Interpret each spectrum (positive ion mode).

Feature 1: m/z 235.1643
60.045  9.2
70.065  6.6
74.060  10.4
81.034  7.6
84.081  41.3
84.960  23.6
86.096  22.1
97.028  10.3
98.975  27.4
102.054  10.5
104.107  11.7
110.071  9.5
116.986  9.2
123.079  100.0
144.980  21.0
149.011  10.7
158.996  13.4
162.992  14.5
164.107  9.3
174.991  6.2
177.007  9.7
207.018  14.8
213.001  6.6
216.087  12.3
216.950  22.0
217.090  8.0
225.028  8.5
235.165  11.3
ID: The ion is C10H23N2O4+. A better scan would help confirm this. Some main peaks are unassigned, so the spectrum may be mixed. RT = 0.2 min

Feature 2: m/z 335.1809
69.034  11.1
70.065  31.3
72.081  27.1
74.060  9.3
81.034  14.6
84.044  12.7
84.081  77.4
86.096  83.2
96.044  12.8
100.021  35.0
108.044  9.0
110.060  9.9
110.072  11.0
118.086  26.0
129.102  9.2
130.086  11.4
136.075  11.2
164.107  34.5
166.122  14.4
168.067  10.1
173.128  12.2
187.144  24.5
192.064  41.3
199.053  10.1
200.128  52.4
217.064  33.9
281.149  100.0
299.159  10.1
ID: Losses from the precursor: 2 H2O to 299.159, 3 H2O to 281.149, C6H10O5 to 173.128. Candidate ion formulas, none certain: C14H27N2O7+, score 0.84. Top candidate: [M+H]+ of C14H26N2O7. If C14H27N2O7+: main product ions: 299.159 C14H23N2O5+, 281.149 C14H21N2O4+, 200.128 C10H18NO3+, 187.144 C9H19N2O2+, 173.128 C8H17N2O2+, 166.122 C10H16NO+, 164.107 C10H14NO+, 136.075 C8H10NO+, 130.086 C6H12NO2+, 129.102 C6H13N2O+, 118.086 C5H12NO2+, 110.060 C6H8NO+, 108.044 C6H6NO+, 96.044 C5H6NO+, 86.096 C5H12N+, 84.081 C5H10N+, 84.044 C4H6NO+, 81.034 C5H5O+, 74.060 C3H8NO+, 72.081 C4H10N+, 70.065 C4H8N+, 69.034 C4H5O+. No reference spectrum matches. RT = 0.5 min

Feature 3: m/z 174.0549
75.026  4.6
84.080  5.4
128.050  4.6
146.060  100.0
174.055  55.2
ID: [M+H]+ of C10H7NO2; best candidate, uncertain: 2-quinolinecarboxylic acid, O=C(O)c1ccc2ccccc2n1. RT = 1.2 min.
Annotated peaks: m/z 128.050 C9H6N+ loss of CH2O2; m/z 146.060 C9H8NO+ loss of CO; m/z 174.055 C10H8NO2+ precursor
Possible structures for C10H7NO2 [M+H]+ (probability): 2-quinolinecarboxylic acid, O=C(O)c1ccc2ccccc2n1: 60%; none of these: 40%

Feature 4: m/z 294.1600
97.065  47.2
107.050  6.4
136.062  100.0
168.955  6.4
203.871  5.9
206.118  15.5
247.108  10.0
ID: Small ions: 107.050 C7H7O+, 97.065 C6H9O+. Formula: undetermined. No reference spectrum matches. RT = 1.7 min

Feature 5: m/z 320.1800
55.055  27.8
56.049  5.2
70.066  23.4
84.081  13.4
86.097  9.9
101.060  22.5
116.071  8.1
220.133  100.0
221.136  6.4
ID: Small ions: 116.071 C5H10NO2+, 101.060 C5H9O2+, 86.097 C5H12N+, 84.081 C5H10N+, 70.066 C4H8N+, 56.049 C3H6N+, 55.055 C4H7+. Possible markers: 70.066 (proline immonium). Formula: undetermined. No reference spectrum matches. RT = 2.6 min

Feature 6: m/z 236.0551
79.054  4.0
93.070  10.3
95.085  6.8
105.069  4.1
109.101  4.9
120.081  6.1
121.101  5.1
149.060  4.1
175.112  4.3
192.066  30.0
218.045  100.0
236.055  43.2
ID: Ion C11H10NO5+, likely [M+H]+ of C11H9NO5; structure open. RT = 3.2 min.
Annotated peaks: m/z 79.054 C6H7+; m/z 105.069 C8H9+; m/z 120.081 C8H10N+; m/z 149.060 C9H9O2+ loss of C2HNO3; m/z 192.066 C10H10NO3+ loss of CO2; m/z 218.045 C11H8NO4+ loss of H2O; m/z 236.055 C11H10NO5+ precursor

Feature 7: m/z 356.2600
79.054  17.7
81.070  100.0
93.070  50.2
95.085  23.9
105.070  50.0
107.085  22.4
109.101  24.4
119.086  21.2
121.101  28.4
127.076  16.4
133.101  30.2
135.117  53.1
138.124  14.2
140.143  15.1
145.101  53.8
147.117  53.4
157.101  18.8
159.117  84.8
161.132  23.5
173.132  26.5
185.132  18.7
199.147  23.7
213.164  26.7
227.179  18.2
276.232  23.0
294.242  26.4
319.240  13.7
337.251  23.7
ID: Small ions: 161.132 C12H17+, 159.117 C12H15+, 157.101 C12H13+, 147.117 C11H15+, 145.101 C11H13+, 140.143 C9H18N+, 135.117 C10H15+, 133.101 C10H13+, 127.076 C7H11O2+, 121.101 C9H13+, 119.086 C9H11+, 109.101 C8H13+, 107.085 C8H11+, 105.070 C8H9+, 95.085 C7H11+, 93.070 C7H9+, 81.070 C6H9+, 79.054 C6H7+. Formula: undetermined. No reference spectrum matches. RT = 4.2 min

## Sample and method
Source: Mus musculus
Acquired on: Q Exactive
Preparation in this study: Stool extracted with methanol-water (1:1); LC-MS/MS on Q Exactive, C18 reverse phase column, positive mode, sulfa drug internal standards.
Sleep: sleep deprivation
Method: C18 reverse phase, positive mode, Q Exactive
Treatment: BBS (control)
Material: stool
Strain: C57BL/6N
Latitude and longitude as deposited: 42.06 N, 87.67 W
Time: necropsy
Extract: methanol-water (1:1)
Study: ONR Primary - Stool
